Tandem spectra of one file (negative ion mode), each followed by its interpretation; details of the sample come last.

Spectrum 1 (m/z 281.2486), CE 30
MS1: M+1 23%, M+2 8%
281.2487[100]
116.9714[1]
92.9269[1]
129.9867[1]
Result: Best ion formula, uncertain: C18H33O2-. RT = 10.7 min

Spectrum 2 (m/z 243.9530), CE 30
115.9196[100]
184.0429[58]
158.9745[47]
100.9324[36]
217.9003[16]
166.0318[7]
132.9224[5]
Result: Likely inorganic or metal-containing ion. The spectrum may be mixed. RT = 11.1 min

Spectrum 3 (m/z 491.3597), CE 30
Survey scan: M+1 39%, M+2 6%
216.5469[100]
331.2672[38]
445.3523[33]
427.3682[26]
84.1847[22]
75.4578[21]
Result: Best ion formula, uncertain: C26H51O8-. A better scan would help confirm this. Some main peaks are unassigned, so the spectrum may be mixed. RT = 11.2 min

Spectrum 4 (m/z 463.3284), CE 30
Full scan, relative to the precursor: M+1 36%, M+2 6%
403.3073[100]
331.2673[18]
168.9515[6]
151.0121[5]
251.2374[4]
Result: Best ion formula, uncertain: C24H47O8-. RT = 11.1 min.
Candidates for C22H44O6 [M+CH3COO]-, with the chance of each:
  2-hexadecoxy-6-(hydroxymethyl)oxane-3,4,5-triol, CCCCCCCCCCCCCCCCOC1OC(CO)C(O)C(O)C1O 22%
  not listed 78%
Assigned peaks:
  403.3073 C22H43O6-
  251.2374 C17H31O-

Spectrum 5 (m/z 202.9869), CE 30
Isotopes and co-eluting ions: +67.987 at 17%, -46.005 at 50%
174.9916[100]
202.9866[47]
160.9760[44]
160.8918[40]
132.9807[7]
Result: Mass differences fit CO to 174.9916, C2H2O to 160.9760. No confident formula. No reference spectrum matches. RT = 10.7 min

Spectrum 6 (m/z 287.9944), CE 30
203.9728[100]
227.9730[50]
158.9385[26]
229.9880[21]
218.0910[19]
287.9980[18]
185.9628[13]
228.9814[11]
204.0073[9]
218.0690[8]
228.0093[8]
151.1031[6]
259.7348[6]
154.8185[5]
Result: Likely inorganic or metal-containing ion. RT = 10.9 min

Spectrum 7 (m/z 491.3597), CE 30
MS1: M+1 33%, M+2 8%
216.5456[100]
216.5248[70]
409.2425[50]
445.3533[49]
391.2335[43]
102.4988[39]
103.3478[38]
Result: Best ion formula, uncertain: C26H51O8-. Some main peaks are unassigned, so the spectrum may be mixed. RT = 11.5 min

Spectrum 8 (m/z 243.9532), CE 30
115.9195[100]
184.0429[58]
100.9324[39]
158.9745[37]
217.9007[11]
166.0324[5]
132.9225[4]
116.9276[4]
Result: Likely inorganic or metal-containing ion. The spectrum may be mixed. RT = 10.5 min

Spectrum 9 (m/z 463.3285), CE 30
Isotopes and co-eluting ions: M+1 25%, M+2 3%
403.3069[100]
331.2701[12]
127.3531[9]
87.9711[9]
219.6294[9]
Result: Best ion formula, uncertain: C24H47O8-. RT = 11.4 min.
Candidates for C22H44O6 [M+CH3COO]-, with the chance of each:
  2-hexadecoxy-6-(hydroxymethyl)oxane-3,4,5-triol, CCCCCCCCCCCCCCCCOC1OC(CO)C(O)C(O)C1O 22%
  not listed 78%
Assigned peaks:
  403.3069 C22H43O6-

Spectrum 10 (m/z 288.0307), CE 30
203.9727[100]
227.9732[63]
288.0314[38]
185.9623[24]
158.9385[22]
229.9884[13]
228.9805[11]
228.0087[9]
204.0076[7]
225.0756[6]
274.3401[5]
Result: Likely inorganic or metal-containing ion. The spectrum may be mixed. RT = 11.0 min

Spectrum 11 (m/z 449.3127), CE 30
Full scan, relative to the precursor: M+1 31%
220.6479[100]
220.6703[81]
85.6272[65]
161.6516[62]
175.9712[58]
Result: Best ion formula, uncertain: C23H45O8-. A better scan would help confirm this. Some main peaks are unassigned, so the spectrum may be mixed. RT = 11.4 min

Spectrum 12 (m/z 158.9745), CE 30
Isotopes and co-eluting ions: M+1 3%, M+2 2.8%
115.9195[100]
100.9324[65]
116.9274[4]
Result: Likely inorganic or metal-containing ion. RT = 10.4 min

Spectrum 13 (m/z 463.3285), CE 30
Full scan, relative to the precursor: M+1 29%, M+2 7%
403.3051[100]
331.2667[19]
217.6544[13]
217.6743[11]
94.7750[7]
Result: Ion formula C24H47O8-; adduct and structure open. A better scan would help confirm this. RT = 11.2 min

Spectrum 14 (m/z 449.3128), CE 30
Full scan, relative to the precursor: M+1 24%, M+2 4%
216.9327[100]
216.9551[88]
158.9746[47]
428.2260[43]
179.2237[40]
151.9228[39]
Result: Best ion formula, uncertain: C23H45O8-. A better scan would help confirm this. Some main peaks are unassigned, so the spectrum may be mixed. RT = 11.3 min

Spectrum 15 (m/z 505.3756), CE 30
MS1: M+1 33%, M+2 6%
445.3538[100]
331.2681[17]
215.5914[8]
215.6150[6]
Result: Ion formula C27H53O8-; adduct and structure open. A better scan would help confirm this. RT = 11.5 min.
Assigned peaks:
  445.3538 C25H49O6-

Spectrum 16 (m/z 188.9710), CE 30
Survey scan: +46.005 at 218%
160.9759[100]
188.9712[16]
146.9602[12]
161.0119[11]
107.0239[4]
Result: Likely inorganic or metal-containing ion. RT = 10.3 min

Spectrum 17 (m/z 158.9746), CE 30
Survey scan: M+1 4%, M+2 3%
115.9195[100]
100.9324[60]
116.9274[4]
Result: Likely inorganic or metal-containing ion. RT = 11.3 min

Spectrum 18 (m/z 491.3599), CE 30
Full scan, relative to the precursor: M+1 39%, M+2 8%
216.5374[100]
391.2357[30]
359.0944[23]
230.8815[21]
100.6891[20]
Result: Best ion formula, uncertain: C26H51O8-. A better scan would help confirm this. Some main peaks are unassigned, so the spectrum may be mixed. RT = 11.4 min

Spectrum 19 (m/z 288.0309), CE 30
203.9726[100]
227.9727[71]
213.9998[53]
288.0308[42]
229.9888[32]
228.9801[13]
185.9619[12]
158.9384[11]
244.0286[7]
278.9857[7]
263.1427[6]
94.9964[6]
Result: Likely inorganic or metal-containing ion. The spectrum may be mixed. RT = 10.4 min

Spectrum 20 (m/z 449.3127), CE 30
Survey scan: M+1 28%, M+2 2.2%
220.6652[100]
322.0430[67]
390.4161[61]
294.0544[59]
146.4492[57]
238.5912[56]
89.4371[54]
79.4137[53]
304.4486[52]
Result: Best ion formula, uncertain: C23H45O8-. A better scan would help confirm this. Some main peaks are unassigned, so the spectrum may be mixed. RT = 11.4 min

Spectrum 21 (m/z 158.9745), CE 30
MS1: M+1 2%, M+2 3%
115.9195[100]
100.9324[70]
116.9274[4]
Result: Likely inorganic or metal-containing ion. RT = 10.9 min

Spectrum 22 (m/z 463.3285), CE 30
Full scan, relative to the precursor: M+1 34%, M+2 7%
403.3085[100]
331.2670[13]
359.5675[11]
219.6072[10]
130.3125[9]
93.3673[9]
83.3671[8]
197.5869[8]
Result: Best ion formula, uncertain: C24H47O8-. A better scan would help confirm this. RT = 11.5 min

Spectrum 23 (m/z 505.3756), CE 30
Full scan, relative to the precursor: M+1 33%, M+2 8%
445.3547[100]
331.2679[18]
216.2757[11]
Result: Best ion formula, uncertain: C27H53O8-. A better scan would help confirm this. RT = 11.1 min

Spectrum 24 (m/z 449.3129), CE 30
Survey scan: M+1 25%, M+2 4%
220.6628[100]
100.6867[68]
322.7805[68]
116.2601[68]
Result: Best ion formula, uncertain: C23H45O8-. A better scan would help confirm this. Some main peaks are unassigned, so the spectrum may be mixed. RT = 11.5 min

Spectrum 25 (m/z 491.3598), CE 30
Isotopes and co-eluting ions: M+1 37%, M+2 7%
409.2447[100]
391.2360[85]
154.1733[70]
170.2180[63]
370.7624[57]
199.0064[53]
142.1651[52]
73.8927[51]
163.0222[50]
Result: Best ion formula, uncertain: C26H51O8-. A better scan would help confirm this. Some main peaks are unassigned, so the spectrum may be mixed. RT = 11.1 min

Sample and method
Species: Homo sapiens
Mass spectrometer: Thermo Q Exactive HF hybrid Orbitrap
Study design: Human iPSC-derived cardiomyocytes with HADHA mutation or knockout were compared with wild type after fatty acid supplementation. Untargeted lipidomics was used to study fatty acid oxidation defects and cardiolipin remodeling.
Genotype: HADHA mutant
Material: iPSC-derived cardiomyocytes
Mass range: lowmz
Time: 6 days
Method: reversed phase C18, negative mode
Treatment: fatty acid supplementation
Study: TFPa/HADHA is required for fatty acid beta-oxidation and cardiolipin re-modeling in human cardiomyocytes (part-I)
Repository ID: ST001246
